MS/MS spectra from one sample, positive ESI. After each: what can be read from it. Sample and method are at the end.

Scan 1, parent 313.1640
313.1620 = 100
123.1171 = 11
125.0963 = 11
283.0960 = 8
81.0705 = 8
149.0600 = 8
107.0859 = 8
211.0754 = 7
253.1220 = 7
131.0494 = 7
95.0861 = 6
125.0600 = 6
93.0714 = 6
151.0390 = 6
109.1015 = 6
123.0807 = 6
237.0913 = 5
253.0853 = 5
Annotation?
By mass alone: 125.0600 C7H9O2+, 123.1171 C9H15+, 107.0859 C8H11+, 95.0861 C7H11+, 81.0705 C6H9+. Observed at 3.6 min.

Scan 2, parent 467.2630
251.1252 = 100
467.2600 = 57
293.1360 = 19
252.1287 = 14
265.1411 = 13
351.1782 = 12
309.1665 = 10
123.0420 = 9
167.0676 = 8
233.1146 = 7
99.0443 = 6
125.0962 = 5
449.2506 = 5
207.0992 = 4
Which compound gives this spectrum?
By mass alone: 99.0443 C5H7O2+. Candidate ion formulas, none certain: C23H40NaO8+ (score 0.19, explains 94%). Observed at 3.6 min.

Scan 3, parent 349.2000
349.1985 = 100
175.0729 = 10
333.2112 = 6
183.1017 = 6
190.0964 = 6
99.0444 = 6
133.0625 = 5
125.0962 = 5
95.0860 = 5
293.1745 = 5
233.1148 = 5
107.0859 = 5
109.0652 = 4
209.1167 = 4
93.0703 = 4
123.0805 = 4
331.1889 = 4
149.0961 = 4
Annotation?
Neutral losses: H2O to 331.1889. By mass alone: 109.0652 C7H9O+, 107.0859 C8H11+, 99.0444 C5H7O2+, 95.0860 C7H11+, 93.0703 C7H9+. Observed at 3.6 min.

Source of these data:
Listed for the study as a whole: Homo sapiens, environmental samples
MS platform: Orbitrap (Q-Exactive)
Preparation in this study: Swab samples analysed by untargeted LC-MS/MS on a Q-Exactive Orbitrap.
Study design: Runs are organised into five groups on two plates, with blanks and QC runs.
Material: swab
